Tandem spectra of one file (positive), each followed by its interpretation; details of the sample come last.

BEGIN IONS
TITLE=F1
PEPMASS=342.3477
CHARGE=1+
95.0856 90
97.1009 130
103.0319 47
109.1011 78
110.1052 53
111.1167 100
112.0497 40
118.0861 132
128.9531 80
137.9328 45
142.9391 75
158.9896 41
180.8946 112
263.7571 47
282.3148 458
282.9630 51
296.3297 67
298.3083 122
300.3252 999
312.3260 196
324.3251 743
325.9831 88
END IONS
By mass alone: 118.0861 C5H12NO2+, 111.1167 C8H15+, 109.1011 C8H13+, 97.1009 C7H13+, 95.0856 C7H11+. Retention time: 31.1 min.

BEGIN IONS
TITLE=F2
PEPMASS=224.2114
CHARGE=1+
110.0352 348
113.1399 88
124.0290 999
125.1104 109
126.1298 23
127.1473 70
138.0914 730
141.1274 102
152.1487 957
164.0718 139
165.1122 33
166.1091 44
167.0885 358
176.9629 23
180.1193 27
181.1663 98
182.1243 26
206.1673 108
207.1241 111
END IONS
By mass alone: 127.1473 C9H19+. Retention time: 30.2 min.

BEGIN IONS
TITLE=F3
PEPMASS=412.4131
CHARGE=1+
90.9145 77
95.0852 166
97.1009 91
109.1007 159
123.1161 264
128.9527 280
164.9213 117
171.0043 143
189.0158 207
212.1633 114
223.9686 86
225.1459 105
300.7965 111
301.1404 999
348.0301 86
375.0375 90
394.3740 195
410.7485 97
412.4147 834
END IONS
By mass alone: 123.1161 C9H15+, 109.1007 C8H13+, 97.1009 C7H13+, 95.0852 C7H11+. Retention time: 31.2 min.

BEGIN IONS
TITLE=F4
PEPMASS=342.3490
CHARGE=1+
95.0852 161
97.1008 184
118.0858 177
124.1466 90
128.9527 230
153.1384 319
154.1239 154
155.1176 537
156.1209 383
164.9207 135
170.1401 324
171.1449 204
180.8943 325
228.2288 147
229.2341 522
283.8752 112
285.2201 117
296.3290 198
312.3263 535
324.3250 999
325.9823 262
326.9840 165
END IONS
By mass alone: 118.0858 C5H12NO2+, 97.1008 C7H13+, 95.0852 C7H11+. Retention time: 32.3 min.

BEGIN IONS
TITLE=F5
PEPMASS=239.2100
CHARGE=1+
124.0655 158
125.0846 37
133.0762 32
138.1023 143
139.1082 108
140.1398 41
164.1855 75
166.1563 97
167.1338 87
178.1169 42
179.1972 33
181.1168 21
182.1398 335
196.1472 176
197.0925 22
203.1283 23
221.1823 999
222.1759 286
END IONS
Ion formula C14H27N2O+; adduct and structure open. This scan alone may not settle the call. Some main peaks are unassigned, so the spectrum may be mixed. Retention time: 30.5 min.

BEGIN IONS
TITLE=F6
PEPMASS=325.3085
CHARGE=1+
95.0853 669 C7H11+
97.1014 461 C7H13+
107.0847 192 C8H11+
109.1007 999 C8H13+
111.1168 398 C8H15+
121.1013 396 C9H13+
123.1163 678 C9H15+
125.0939 181
128.9530 283
135.1161 363 C10H15+
137.1322 378 C10H17+
149.1327 293 C11H17+
151.1478 278 C11H19+
153.1251 231
163.1460 241
164.9211 265
206.9764 332
214.0827 193
237.1071 210
245.1857 199
267.2429 298
269.1906 278
END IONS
Ion C21H41O2+, likely [M+H]+ of C21H40O2; structure open. (p = 0.82). Retention time: 31.4 min.

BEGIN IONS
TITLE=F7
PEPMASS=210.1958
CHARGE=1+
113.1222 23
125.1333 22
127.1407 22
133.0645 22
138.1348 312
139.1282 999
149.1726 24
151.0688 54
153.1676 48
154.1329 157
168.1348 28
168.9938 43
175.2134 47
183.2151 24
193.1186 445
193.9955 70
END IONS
Mass differences fit C4H8 to 154.1329. By mass alone: 154.1329 C8H16N3+. Retention time: 30.4 min.

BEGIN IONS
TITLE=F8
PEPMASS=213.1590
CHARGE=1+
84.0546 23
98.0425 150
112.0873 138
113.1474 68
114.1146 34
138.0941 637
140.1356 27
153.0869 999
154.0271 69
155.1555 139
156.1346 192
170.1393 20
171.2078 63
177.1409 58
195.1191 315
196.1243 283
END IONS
Best ion formula, uncertain: C11H21N2O2+. Some main peaks are unassigned, so the spectrum may be mixed. Retention time: 32.3 min.

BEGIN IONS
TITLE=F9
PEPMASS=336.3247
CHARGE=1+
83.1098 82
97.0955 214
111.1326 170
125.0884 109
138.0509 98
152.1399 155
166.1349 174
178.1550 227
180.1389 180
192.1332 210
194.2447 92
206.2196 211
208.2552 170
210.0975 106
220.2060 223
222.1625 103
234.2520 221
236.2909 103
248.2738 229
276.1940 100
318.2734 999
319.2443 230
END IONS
Ion formula C22H42NO+; adduct and structure open. This scan alone may not settle the call. Some main peaks are unassigned, so the spectrum may be mixed. Retention time: 31.0 min.

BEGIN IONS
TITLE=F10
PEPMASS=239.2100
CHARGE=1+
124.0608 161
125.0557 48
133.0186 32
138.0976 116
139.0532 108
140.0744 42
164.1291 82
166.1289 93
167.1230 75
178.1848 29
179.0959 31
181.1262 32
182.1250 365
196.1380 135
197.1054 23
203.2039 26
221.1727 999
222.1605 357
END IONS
Ion formula C14H27N2O+; adduct and structure open. This scan alone may not settle the call. Some main peaks are unassigned, so the spectrum may be mixed. Retention time: 32.8 min.

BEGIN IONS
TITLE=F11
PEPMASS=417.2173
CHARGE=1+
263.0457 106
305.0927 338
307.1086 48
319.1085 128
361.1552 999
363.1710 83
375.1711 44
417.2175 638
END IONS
Mass differences fit C4H8 to 361.1552. Formula candidates: C24H34O4P+ 0.40. Retention time: 30.6 min.

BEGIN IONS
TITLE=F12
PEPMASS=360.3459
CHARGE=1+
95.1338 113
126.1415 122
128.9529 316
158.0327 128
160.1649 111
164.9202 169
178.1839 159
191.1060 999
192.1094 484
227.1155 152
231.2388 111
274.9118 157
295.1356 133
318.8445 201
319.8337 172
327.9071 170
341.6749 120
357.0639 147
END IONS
Best ion formula, uncertain: C21H46NO3+. Retention time: 31.3 min.

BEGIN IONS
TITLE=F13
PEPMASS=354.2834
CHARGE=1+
103.0751 999 C5H11O2+
119.0699 56 C5H11O3+
163.1322 65 C8H19O3+
295.2985 192
312.3253 22
326.3407 52
336.3253 21
END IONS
Best ion formula, uncertain: C17H40NO6+. Class: Organooxygen compounds. (p = 0.68). Retention time: 31.3 min.
Candidates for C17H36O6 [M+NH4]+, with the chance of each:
CCCCOCCOCCOCOCCOCCOCCCC: 0.30
not listed: 0.70

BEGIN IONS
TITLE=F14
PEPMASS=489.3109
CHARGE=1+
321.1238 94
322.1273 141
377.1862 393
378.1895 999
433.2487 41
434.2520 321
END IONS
Ion formula C29H46O4P+; adduct and structure open. This scan alone may not settle the call. Some main peaks are unassigned, so the spectrum may be mixed. Retention time: 33.4 min.

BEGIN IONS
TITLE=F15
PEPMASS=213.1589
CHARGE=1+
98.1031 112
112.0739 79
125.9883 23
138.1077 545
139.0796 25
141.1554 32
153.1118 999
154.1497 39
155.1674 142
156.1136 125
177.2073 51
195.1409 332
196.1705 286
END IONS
Best ion formula, uncertain: C11H21N2O2+. Some main peaks are unassigned, so the spectrum may be mixed. Retention time: 33.4 min.

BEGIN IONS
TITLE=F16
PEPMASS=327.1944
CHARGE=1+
105.0333 69 C7H5O+ benzoyl
137.0230 147 C7H5O3+
215.0698 514 C13H11O3+ (piece *Oc1ccc(C(=O)c2ccccc2)c(O)c1)
249.1478 53 C15H21O3+ (C6H6 lost)
327.1945 999 C21H27O3+ (precursor)
END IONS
[M+H]+ of C21H26O3, probably Octabenzone, CCCCCCCCOc1ccc(C(=O)c2ccccc2)c(O)c1. Class: Benzene and substituted derivatives. (p = 0.79). Retention time: 30.3 min.
Candidates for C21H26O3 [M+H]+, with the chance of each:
Octabenzone, CCCCCCCCOc1ccc(C(=O)c2ccccc2)c(O)c1: 0.79
not listed: 0.21

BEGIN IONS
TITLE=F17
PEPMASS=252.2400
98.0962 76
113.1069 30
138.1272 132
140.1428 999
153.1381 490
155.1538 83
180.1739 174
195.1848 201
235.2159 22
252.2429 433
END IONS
No confident match or formula. Retention time: 32.7 min.

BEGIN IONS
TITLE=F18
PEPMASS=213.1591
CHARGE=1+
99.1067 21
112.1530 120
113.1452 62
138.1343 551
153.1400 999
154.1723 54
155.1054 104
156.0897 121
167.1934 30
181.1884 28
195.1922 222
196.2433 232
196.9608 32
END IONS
Best ion formula, uncertain: C11H21N2O2+. Retention time: 31.2 min.

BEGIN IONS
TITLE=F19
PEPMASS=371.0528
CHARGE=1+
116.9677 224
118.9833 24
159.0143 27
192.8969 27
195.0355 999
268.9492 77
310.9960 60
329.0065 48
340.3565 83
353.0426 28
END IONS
Likely metal adduct ion. (p = 0.78). Retention time: 32.6 min.

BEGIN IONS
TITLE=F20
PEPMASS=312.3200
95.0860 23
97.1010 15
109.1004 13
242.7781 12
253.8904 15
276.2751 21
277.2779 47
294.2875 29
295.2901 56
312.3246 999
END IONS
By mass alone: 109.1004 C8H13+, 97.1010 C7H13+, 95.0860 C7H11+. Retention time: 32.1 min.

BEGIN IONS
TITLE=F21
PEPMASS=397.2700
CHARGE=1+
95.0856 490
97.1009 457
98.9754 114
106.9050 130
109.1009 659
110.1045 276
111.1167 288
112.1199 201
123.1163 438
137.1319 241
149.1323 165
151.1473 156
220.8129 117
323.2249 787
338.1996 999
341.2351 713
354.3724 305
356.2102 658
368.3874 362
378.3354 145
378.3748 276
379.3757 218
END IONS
By mass alone: 151.1473 C11H19+, 149.1323 C11H17+, 137.1319 C10H17+, 123.1163 C9H15+, 111.1167 C8H15+, 109.1009 C8H13+, 97.1009 C7H13+, 95.0856 C7H11+. Retention time: 32.7 min.

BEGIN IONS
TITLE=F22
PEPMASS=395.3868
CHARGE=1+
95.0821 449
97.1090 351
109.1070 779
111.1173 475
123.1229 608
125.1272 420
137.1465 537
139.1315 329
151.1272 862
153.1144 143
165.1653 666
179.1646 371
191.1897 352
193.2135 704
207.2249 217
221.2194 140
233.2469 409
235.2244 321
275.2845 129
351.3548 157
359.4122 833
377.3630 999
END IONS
Ion formula C26H51O2+; adduct and structure open. This scan alone may not settle the call. Some main peaks are unassigned, so the spectrum may be mixed. Retention time: 31.1 min.

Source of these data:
Species: Homo sapiens
MS platform: LTQ Orbitrap Velos
Preparation in this study: MPLEx chloroform/methanol extraction; lipid (organic) phase analysed by LC-MS/MS on LTQ Orbitrap Velos, positive mode, HSS T3 column.
Time: 12 h
Material: primary human airway epithelial cells
Extract: MPLEx chloroform/methanol, organic phase
Treatment: mock infection
Method: lipidomics, positive mode, LTQ Orbitrap Velos, HSS T3 column
Data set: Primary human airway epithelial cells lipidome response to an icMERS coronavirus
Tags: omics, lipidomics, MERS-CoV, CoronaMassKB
